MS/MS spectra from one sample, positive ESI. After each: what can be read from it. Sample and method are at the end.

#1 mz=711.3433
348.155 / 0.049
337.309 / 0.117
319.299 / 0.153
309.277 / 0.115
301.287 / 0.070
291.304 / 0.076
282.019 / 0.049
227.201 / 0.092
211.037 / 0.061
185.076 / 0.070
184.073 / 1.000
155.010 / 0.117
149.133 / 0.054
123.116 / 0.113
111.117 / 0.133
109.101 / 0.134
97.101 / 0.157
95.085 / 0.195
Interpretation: Fragments with one fitting formula: 123.116 C9H15+, 111.117 C8H15+, 109.101 C8H13+, 97.101 C7H13+, 95.085 C7H11+. Observed at 43.9 min.

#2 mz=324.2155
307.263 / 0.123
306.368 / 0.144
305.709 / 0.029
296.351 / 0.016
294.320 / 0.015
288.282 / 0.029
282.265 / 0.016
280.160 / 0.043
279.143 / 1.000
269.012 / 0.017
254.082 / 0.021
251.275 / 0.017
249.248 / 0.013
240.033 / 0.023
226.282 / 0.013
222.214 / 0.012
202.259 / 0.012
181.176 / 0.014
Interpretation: Best ion formula, uncertain: C18H30NO4+. Observed at 44.7 min.

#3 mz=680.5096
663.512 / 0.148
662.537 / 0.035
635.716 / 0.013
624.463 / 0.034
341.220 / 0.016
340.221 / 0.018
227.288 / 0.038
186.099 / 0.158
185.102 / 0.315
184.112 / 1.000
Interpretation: Best ion formula, uncertain: C36H73NO8P+. The selected precursor is its M+2 isotope peak. Confidence 0.54. Observed at 45.1 min.

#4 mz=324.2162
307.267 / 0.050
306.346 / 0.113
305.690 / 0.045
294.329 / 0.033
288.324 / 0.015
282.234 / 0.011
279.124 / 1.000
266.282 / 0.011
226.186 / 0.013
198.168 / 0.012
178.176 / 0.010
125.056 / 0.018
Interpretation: Best ion formula, uncertain: C18H30NO4+. This scan alone may not settle the call. Observed at 43.5 min.

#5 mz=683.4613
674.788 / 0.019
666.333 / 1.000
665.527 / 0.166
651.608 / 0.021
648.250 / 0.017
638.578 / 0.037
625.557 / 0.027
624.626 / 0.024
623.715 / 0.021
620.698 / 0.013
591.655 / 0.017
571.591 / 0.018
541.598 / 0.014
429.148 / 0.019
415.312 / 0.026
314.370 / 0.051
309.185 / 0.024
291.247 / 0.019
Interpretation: The ion is C40H63N2O7+. Another ion of the same compound would help confirm this. Much of the strong signal is not assigned to this ion. Observed at 43.4 min.

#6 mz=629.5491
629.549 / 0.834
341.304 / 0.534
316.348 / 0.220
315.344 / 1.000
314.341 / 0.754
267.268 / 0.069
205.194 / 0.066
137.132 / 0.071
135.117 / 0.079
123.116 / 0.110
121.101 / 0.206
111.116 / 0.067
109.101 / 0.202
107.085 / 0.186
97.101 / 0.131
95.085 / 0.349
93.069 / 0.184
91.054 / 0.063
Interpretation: Fragments with one fitting formula: 137.132 C10H17+, 135.117 C10H15+, 123.116 C9H15+, 121.101 C9H13+, 111.116 C8H15+, 109.101 C8H13+, 107.085 C8H11+, 97.101 C7H13+, 95.085 C7H11+, 93.069 C7H9+, 91.054 C7H7+. Observed at 44.1 min.

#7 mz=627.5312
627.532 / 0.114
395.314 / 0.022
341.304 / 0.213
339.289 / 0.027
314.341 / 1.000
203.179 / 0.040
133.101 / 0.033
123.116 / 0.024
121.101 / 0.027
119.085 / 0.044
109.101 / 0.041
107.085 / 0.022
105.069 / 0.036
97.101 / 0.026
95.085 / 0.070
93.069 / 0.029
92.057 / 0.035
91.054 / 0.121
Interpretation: Best ion formula, uncertain: C41H71O4+. Much of the strong signal is not assigned to this ion. Observed at 44.8 min.

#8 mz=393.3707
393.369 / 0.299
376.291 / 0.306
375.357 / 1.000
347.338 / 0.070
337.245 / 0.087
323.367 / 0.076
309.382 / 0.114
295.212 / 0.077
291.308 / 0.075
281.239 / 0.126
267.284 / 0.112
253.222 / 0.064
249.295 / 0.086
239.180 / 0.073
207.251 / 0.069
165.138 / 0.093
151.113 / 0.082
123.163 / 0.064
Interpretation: Best ion formula, uncertain: C26H49O2+. This scan alone may not settle the call. Observed at 42.7 min.

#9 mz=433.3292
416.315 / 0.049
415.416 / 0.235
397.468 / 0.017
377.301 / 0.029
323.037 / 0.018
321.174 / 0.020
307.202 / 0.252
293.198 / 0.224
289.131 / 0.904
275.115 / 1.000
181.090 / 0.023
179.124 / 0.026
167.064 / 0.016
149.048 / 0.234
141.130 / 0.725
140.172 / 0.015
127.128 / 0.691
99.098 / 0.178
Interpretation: The ion is C27H45O4+. This scan alone may not settle the call. Much of the strong signal is not assigned to this ion. Observed at 45.2 min.

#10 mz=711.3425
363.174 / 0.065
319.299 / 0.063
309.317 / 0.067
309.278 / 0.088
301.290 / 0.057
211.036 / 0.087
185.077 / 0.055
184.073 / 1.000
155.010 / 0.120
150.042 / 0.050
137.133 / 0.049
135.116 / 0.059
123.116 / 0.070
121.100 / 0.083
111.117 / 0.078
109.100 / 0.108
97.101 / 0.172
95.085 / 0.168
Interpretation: Fragments with one fitting formula: 135.116 C10H15+, 123.116 C9H15+, 121.100 C9H13+, 111.117 C8H15+, 97.101 C7H13+, 95.085 C7H11+. Observed at 45.0 min.

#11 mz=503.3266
503.323 / 0.013 = C30H48O4P+ (precursor)
447.264 / 0.227 = C26H40O4P+
419.234 / 0.029
391.202 / 1.000 = C22H32O4P+
364.326 / 0.042
363.320 / 0.035
363.171 / 0.605 = C20H28O4P+
335.140 / 0.200 = C18H24O4P+
307.109 / 0.333 = C16H20O4P+
279.078 / 0.021
251.046 / 0.058 = C12H12O4P+
Interpretation: Tentatively bis(2,4-ditert-butylphenyl) ethyl phosphate, CCOP(=O)(Oc1ccc(C(C)(C)C)cc1C(C)(C)C)Oc1ccc(C(C)(C)C)cc1C(C)(C)C (C30H47O4P, [M+H]+). Class: Organic phosphoric acids and derivatives. Confidence 0.66. Observed at 42.8 min.
Structure candidates for C30H47O4P [M+H]+, most likely first: bis(2,4-ditert-butylphenyl) ethyl phosphate, CCOP(=O)(Oc1ccc(C(C)(C)C)cc1C(C)(C)C)Oc1ccc(C(C)(C)C)cc1C(C)(C)C (66%); none of these (34%)

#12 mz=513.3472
513.348 / 0.143 = C32H50O3P+ (precursor)
457.285 / 1.000 = C28H42O3P+
401.223 / 0.235 = C24H34O3P+
345.161 / 0.015
Interpretation: Best ion formula, uncertain: C32H50O3P+. Confidence 0.72. Observed at 42.9 min.
Structure candidates for C32H49O3P [M+H]+, most likely first: CC(C)COp1oc2c(C(C)(C)C)cc(C(C)(C)C)cc2c2cc(C(C)(C)C)cc(C(C)(C)C)c2o1 (12%); CCCCOp1oc2c(C(C)(C)C)cc(C(C)(C)C)cc2c2cc(C(C)(C)C)cc(C(C)(C)C)c2o1 (in silico) (8%); CC(C)COp1oc2c(CC(C)C)cc(CC(C)C)cc2c2cc(CC(C)C)cc(CC(C)C)c2o1 (4%); none of these (76%)

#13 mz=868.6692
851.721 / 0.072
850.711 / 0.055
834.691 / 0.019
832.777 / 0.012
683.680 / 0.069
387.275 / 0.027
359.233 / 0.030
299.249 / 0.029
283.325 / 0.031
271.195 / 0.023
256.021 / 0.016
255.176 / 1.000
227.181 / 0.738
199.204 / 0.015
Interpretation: The ion is C46H94NO13+. This scan alone may not settle the call. Observed at 44.6 min.

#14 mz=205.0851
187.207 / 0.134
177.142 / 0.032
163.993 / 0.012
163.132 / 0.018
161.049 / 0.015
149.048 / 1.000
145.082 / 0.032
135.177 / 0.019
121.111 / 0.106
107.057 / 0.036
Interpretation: Best ion formula, uncertain: C12H13O3+. This scan alone may not settle the call. Much of the strong signal is not assigned to this ion. Observed at 45.2 min.

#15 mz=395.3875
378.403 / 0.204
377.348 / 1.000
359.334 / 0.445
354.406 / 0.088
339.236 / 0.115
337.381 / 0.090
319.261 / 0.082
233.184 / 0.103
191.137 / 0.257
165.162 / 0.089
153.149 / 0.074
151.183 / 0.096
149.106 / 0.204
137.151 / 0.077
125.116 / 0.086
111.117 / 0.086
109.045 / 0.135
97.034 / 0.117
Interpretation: The ion is C26H51O2+. This scan alone may not settle the call. Much of the strong signal is not assigned to this ion. Observed at 43.3 min.

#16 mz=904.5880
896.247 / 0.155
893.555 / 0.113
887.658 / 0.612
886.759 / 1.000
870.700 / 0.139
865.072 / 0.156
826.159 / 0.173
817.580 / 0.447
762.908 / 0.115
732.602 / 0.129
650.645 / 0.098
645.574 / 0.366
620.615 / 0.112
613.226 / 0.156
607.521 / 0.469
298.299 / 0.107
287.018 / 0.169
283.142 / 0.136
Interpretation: Best ion formula, uncertain: C47H87NO13P+. Observed at 44.1 min.

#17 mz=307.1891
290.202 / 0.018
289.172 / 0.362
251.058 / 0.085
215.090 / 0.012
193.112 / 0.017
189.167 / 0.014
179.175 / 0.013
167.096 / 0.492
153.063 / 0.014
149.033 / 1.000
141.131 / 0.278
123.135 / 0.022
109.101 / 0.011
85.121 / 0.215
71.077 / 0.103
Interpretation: The ion is C18H27O4+. This scan alone may not settle the call. Much of the strong signal is not assigned to this ion. Observed at 44.1 min.

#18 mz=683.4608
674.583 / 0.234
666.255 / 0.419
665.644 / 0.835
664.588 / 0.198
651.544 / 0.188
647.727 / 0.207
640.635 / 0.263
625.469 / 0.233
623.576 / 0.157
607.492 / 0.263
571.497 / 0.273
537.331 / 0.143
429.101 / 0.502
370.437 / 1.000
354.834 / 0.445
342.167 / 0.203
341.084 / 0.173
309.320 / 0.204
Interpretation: The ion is C40H63N2O7+. Another ion of the same compound would help confirm this. Much of the strong signal is not assigned to this ion. Observed at 44.4 min.

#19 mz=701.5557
701.550 / 0.014 = C39H78N2O6P+ (precursor)
683.542 / 0.144
642.378 / 0.126
641.504 / 0.024
518.445 / 0.015
184.027 / 1.000 = C8H9O3P+•
Interpretation: C39H78N2O6P+; most likely C39H77N2O6P as [M+H]+. No structure assigned. Confidence 0.71. Observed at 44.7 min.

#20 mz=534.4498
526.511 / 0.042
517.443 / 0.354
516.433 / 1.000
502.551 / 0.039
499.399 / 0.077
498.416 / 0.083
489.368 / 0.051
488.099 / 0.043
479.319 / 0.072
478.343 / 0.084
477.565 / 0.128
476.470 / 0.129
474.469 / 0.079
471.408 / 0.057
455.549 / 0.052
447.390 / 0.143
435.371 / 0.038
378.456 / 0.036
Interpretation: Best ion formula, uncertain: C33H60NO4+. Observed at 44.3 min.

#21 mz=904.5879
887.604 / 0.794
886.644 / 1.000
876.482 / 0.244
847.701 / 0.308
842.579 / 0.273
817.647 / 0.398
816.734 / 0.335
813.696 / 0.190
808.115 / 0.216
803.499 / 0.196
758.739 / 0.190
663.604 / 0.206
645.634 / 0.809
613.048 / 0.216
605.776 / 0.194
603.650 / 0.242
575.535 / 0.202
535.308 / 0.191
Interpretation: Best ion formula, uncertain: C47H87NO13P+. Much of the strong signal is not assigned to this ion. Observed at 43.1 min.

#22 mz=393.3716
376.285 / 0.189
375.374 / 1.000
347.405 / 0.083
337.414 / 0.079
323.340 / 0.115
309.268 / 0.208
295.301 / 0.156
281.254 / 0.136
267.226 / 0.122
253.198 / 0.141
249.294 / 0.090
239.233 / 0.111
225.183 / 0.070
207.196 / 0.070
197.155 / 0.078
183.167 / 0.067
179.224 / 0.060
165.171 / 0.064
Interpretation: The ion is C26H49O2+. This scan alone may not settle the call. Much of the strong signal is not assigned to this ion. Observed at 44.7 min.

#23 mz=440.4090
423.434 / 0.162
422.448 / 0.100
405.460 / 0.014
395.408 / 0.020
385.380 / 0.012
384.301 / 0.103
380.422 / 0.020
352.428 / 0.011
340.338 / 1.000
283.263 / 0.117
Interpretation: The ion is C27H54NO3+. This scan alone may not settle the call. Much of the strong signal is not assigned to this ion. Observed at 43.8 min.

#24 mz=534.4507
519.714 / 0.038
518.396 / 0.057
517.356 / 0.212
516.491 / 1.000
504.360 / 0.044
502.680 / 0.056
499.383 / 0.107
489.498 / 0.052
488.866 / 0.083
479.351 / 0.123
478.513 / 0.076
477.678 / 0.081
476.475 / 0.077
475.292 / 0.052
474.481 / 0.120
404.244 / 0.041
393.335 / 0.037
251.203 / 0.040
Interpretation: Best ion formula, uncertain: C33H60NO4+. This scan alone may not settle the call. Much of the strong signal is not assigned to this ion. Observed at 43.3 min.

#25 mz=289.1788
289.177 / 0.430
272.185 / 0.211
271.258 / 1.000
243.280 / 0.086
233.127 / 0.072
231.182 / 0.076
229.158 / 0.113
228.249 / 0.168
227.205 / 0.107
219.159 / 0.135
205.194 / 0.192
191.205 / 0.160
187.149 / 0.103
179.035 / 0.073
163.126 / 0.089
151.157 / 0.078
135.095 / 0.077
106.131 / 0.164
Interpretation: Best ion formula, uncertain: C18H25O3+. Much of the strong signal is not assigned to this ion. Observed at 44.8 min.

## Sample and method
Source: Homo sapiens
Mass spectrometer: LTQ Orbitrap Velos
Treatment: icMERS-CoV infection
Time: 0 h
Method: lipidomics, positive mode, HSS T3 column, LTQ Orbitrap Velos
Extract: MPLEx chloroform phase (lipids)
Material: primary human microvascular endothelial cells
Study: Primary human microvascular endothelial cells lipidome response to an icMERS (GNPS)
